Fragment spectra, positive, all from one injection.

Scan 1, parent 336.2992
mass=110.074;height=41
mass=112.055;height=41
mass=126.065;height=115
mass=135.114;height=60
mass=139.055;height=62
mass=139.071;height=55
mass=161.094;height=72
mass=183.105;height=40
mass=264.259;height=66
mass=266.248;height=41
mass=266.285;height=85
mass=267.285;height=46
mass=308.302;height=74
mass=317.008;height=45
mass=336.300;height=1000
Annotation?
Ion formula probably C20H38N3O+. A better scan would help confirm this. RT 6.2 min.

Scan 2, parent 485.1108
mass=167.051;height=37
mass=207.025;height=46
mass=223.061;height=175
mass=224.058;height=91
mass=225.014;height=60
mass=225.043;height=269
mass=226.040;height=85
mass=227.038;height=169
mass=228.002;height=46
mass=228.037;height=82
mass=229.019;height=54
mass=230.018;height=39 C11H4F3NNa+
mass=263.041;height=169
mass=287.017;height=51
mass=299.057;height=125
mass=300.055;height=64
mass=301.058;height=220
mass=302.037;height=42
mass=302.065;height=205
mass=303.051;height=56
mass=319.108;height=402
mass=320.121;height=58
mass=357.065;height=36
mass=370.347;height=32
mass=375.166;height=410
mass=376.181;height=82
mass=482.364;height=38
mass=485.108;height=1000 C23H21F3N2NaO3S+ precursor
What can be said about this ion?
Composition C23H21F3N2NaO3S+; not identified further. Another ion of the same compound would help confirm this. RT 7.0 min.

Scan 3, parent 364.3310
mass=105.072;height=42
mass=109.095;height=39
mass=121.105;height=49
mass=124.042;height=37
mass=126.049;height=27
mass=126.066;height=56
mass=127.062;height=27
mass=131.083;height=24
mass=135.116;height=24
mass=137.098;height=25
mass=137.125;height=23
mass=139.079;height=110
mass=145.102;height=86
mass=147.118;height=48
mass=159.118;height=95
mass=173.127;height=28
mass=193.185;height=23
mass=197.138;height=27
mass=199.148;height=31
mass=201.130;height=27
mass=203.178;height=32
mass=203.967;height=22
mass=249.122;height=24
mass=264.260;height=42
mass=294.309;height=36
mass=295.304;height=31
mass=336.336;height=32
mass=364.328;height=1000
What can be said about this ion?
Mass differences fit CO to 336.336. Fragments with one fitting formula: 159.118 C12H15+, 145.102 C11H13+. No confident formula. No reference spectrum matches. RT 6.6 min.

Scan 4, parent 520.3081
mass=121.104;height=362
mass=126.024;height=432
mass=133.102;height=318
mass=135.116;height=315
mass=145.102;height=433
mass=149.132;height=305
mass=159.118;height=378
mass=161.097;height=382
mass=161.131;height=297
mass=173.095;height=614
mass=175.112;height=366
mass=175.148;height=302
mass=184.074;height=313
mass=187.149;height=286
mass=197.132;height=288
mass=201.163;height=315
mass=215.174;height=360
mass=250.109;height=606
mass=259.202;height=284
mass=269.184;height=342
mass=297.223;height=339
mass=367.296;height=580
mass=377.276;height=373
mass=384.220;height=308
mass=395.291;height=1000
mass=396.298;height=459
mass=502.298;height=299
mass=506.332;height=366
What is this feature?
Mass differences fit H2O to 502.298. Fragments with one fitting formula: 159.118 C12H15+, 133.102 C10H13+. No confident formula. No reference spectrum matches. RT 5.5 min.

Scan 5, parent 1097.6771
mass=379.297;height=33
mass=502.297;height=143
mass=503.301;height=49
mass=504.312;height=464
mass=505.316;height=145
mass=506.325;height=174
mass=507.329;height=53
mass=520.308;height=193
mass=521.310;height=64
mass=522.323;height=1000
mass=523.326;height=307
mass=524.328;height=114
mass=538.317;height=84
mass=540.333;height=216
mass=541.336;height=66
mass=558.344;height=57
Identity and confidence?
Ion formula probably C58H101N2O13S2+. Another ion of the same compound would help confirm this. Much of the strong signal is not assigned to this ion. RT 4.6 min.

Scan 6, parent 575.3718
mass=126.023;height=220 C2H8NO3S+
mass=145.101;height=47 C11H13+
mass=159.117;height=43 C12H15+
mass=187.148;height=37
mass=199.147;height=54 C15H19+
mass=211.148;height=46 C16H19+
mass=213.164;height=243 C16H21+
mass=227.178;height=66
mass=241.194;height=153 C18H25+
mass=242.194;height=42 C14H28NS+
mass=250.111;height=539 C10H20NO4S+
mass=251.111;height=64
mass=253.193;height=206
mass=254.201;height=91
mass=255.210;height=313 C19H27+
mass=256.213;height=50
mass=264.126;height=59
mass=281.225;height=45
mass=304.157;height=40
mass=351.300;height=56 C21H39N2O2+
mass=379.297;height=360
mass=380.301;height=97
mass=504.312;height=1000
mass=505.314;height=361
mass=506.311;height=87 C25H48NO7S+
mass=522.319;height=60
mass=542.258;height=71
mass=560.272;height=53
What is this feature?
[M+NH4]+ of C29H51NO7S; a weak lead is CC(CCCC(C)C1CCC2C3C(O)CC4CC(O)CCC4(C)C3CC(O)C12C)C(=O)NCCS(=O)(=O)O or something close to it. Class: Steroids and steroid derivatives. RT 4.6 min.
Possible structures for C29H51NO7S [M+NH4]+ (probability): CC(CCCC(C)C1CCC2C3C(O)CC4CC(O)CCC4(C)C3CC(O)C12C)C(=O)NCCS(=O)(=O)O: 0.15; CC(CCCC(C)C1C(O)CC2C3C(O)CC4CC(O)CCC4(C)C3CCC21C)C(=O)NCCS(=O)(=O)O (in silico): 0.05; other: 0.80

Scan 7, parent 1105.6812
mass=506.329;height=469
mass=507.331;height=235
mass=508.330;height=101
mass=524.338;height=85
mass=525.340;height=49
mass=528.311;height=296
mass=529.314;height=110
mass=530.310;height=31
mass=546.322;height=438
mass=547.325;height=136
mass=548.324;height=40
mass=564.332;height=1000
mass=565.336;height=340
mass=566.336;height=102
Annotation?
Ion formula probably C58H102N2NaO12S2+. Much of the strong signal is not assigned to this ion. RT 5.3 min.

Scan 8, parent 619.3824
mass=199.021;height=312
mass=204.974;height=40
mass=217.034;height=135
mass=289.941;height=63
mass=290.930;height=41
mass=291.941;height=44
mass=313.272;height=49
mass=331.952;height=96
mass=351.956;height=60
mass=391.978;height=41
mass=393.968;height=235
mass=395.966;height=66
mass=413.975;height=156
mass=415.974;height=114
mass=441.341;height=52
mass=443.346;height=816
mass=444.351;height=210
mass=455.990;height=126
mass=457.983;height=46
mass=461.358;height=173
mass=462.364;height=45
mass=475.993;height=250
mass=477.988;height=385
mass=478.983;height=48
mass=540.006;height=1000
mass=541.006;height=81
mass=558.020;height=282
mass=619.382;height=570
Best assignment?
Ion formula probably C33H56NaO9+. Much of the strong signal is not assigned to this ion. RT 5.7 min.

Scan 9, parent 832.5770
mass=121.109;height=39
mass=123.084;height=36
mass=125.019;height=37
mass=146.983;height=323 C4H4O4P+
mass=147.075;height=42
mass=147.986;height=39
mass=183.111;height=48
mass=184.022;height=35
mass=184.072;height=1000 C5H15NO4P+
mass=185.077;height=145
mass=221.066;height=41
mass=239.079;height=46
mass=240.093;height=48
mass=274.093;height=49
mass=355.070;height=47
mass=356.070;height=56
mass=401.206;height=40
mass=433.180;height=48
mass=647.502;height=55
mass=649.445;height=54
mass=649.516;height=196
mass=650.512;height=77
mass=653.571;height=40
mass=773.525;height=161
mass=774.512;height=100 C44H73NO8P+
mass=830.520;height=44
mass=830.591;height=75
mass=832.580;height=214 C48H83NO8P+ precursor
What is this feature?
C48H83NO8P+; most likely C48H82NO8P as [M+H]+. No structure assigned. Class: Glycerophospholipids. RT 7.5 min.

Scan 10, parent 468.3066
mass=98.993;height=61
mass=104.103;height=133
mass=124.998;height=90
mass=129.103;height=106
mass=135.107;height=90
mass=139.111;height=61 C9H15O+
mass=161.131;height=83
mass=163.150;height=93 C12H19+
mass=173.131;height=70
mass=175.151;height=91
mass=184.073;height=1000 C5H15NO4P+
mass=185.075;height=176
mass=189.122;height=63
mass=189.165;height=93 C14H21+
mass=201.147;height=69 C11H21O3+
mass=203.144;height=68 C14H19O+
mass=213.155;height=71
mass=215.177;height=93
mass=253.198;height=116
mass=254.201;height=127
mass=267.161;height=105
mass=271.249;height=76
mass=272.205;height=76
mass=283.244;height=61 C21H31+
mass=285.246;height=87
mass=351.307;height=61
mass=395.292;height=173 C20H44O5P+
mass=468.312;height=69 C22H47NO7P+ precursor
Identity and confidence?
Ion formula probably C22H47NO7P+. Class: Glycerophospholipids. RT 5.4 min.

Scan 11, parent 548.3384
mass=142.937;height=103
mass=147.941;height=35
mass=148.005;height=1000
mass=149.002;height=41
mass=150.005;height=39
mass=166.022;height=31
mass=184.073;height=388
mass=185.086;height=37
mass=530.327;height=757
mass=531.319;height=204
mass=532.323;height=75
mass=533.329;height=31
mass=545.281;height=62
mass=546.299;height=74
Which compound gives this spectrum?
Ion formula probably C27H51NO8P+. A better scan would help confirm this. RT 6.2 min.

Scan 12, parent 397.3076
mass=95.088;height=154
mass=105.071;height=114 C8H9+
mass=107.088;height=203
mass=109.101;height=124 C8H13+
mass=119.088;height=104
mass=121.103;height=307 C9H13+
mass=133.104;height=117
mass=145.101;height=417 C11H13+
mass=147.115;height=220
mass=149.129;height=125
mass=159.120;height=292
mass=161.132;height=352 C12H17+
mass=163.149;height=136 C12H19+
mass=173.137;height=223
mass=175.149;height=145 C13H19+
mass=185.131;height=137 C14H17+
mass=187.149;height=126 C14H19+
mass=189.166;height=174
mass=201.164;height=1000 C15H21+
mass=202.167;height=179
mass=213.160;height=152
mass=215.182;height=182
mass=241.189;height=116
mass=247.167;height=135 C16H23O2+
mass=255.210;height=366 C19H27+
mass=283.239;height=299
mass=315.223;height=106
mass=397.308;height=413 C27H41O2+ precursor
Annotation?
C27H41O2+; most likely C27H44O4 as [M+H-2H2O]+. No structure assigned. Class: Steroids and steroid derivatives. RT 6.3 min.

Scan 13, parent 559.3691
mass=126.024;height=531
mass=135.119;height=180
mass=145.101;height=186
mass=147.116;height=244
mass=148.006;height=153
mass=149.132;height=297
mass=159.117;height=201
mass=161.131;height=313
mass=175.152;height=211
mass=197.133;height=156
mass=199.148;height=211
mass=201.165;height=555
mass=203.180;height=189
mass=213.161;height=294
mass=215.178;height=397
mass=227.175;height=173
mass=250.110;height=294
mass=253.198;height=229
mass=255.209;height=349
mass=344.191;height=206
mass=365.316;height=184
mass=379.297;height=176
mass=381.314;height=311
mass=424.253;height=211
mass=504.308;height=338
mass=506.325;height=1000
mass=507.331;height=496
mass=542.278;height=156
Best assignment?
Fragments with one fitting formula: 159.117 C12H15+, 135.119 C10H15+. No confident formula. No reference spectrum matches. RT 5.6 min.

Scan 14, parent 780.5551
mass=146.981;height=388 C2H5NaO4P+
mass=184.028;height=57
mass=184.074;height=1000
mass=185.075;height=50
mass=575.497;height=85
mass=576.508;height=30
mass=577.517;height=46
mass=597.484;height=206
mass=598.486;height=94
mass=599.472;height=54
mass=599.495;height=52
mass=721.479;height=119 C39H71NaO8P+
mass=722.483;height=55
mass=723.484;height=45
mass=780.558;height=86 C42H80NNaO8P+ precursor
Which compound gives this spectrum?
Ion formula probably C42H80NNaO8P+. Class: Glycerophospholipids. RT 7.3 min.

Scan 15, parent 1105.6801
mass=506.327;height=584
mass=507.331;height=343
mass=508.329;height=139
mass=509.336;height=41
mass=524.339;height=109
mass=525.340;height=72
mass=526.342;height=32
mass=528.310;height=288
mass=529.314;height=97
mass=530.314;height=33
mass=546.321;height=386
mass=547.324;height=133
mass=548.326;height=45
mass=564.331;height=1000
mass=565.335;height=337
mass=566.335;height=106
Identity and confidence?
Ion formula probably C58H102N2NaO12S2+. Much of the strong signal is not assigned to this ion. RT 4.8 min.

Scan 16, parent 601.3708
mass=107.081;height=56
mass=109.101;height=65 C8H13+
mass=110.108;height=62
mass=135.112;height=60
mass=147.118;height=79 C11H15+
mass=155.012;height=56
mass=161.125;height=56
mass=162.996;height=144
mass=171.101;height=64
mass=180.973;height=61
mass=181.017;height=131
mass=184.068;height=88
mass=189.158;height=55
mass=199.021;height=1000 C6H8NaO6+
mass=199.998;height=56
mass=216.960;height=92
mass=217.028;height=850
mass=218.045;height=128
mass=229.198;height=77
mass=289.107;height=68
mass=339.288;height=72
mass=367.335;height=62
mass=422.312;height=62
mass=425.337;height=454 C27H46NaO2+
mass=455.319;height=68 C29H43O4+
mass=467.356;height=62
mass=580.292;height=71
mass=601.363;height=330
What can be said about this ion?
Ion formula probably C33H54NaO8+. A better scan would help confirm this. RT 6.2 min.

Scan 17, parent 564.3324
mass=95.081;height=59
mass=105.073;height=78 C5H13S+
mass=123.094;height=51
mass=137.113;height=53
mass=148.006;height=1000 C4H6NO3S+
mass=159.112;height=53
mass=161.135;height=61 C9H21S+
mass=163.121;height=42
mass=184.078;height=61
mass=199.017;height=44
mass=224.105;height=53
mass=238.150;height=42
mass=257.227;height=48
mass=273.275;height=49
mass=287.282;height=42
mass=352.143;height=46
mass=366.173;height=43
mass=387.354;height=68
mass=528.215;height=47
mass=528.313;height=646
mass=529.298;height=201
mass=530.291;height=63
mass=530.342;height=50 C29H49NNaO6+
mass=546.319;height=43 C29H49NNaO5S+
mass=548.310;height=61
mass=561.361;height=44
mass=562.328;height=54
mass=562.385;height=52
Best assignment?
[M+Na]+ of C29H51NO6S; a weak lead is 3alpha,7alpha-dihydroxy-5beta-cholestan-26-oyl taurine, CC(CCCC(C)C1CCC2C3C(O)CC4CC(O)CCC4(C)C3CCC12C)C(=O)NCCS(=O)(=O)O or something close to it. Class: Steroids and steroid derivatives. RT 7.0 min.
Possible structures for C29H51NO6S [M+Na]+ (probability): 3alpha,7alpha-dihydroxy-5beta-cholestan-26-oyl taurine, CC(CCCC(C)C1CCC2C3C(O)CC4CC(O)CCC4(C)C3CCC12C)C(=O)NCCS(=O)(=O)O: 0.30; other: 0.70

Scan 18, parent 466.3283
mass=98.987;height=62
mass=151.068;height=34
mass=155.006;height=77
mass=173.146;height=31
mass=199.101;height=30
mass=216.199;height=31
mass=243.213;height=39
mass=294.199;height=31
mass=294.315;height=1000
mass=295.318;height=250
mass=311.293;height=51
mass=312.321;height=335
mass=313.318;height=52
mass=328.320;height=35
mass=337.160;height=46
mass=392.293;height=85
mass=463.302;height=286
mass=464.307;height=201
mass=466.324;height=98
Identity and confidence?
C23H49NO6P+; most likely C23H48NO6P as [M+H]+. No structure assigned. RT 6.6 min.

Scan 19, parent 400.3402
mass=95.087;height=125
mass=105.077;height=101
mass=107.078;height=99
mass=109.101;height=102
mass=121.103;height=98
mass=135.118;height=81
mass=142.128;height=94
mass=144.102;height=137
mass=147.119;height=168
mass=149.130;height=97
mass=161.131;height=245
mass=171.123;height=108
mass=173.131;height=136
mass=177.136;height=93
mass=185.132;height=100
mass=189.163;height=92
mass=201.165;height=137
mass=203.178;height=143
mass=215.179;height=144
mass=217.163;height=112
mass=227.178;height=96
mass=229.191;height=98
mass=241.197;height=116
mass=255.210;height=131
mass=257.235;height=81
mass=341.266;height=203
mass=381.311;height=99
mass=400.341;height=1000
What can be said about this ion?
Composition C23H46NO4+; not identified further. A better scan would help confirm this. RT 6.0 min.

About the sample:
Source given for the study: animalia
Acquired on: maXis
Preparation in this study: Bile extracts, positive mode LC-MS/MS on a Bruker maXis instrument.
Material: bile
Method: positive mode LC-MS/MS, maXis
Project: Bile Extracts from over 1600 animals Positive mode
Keywords: Bile Acids, Animals, Bile Salts
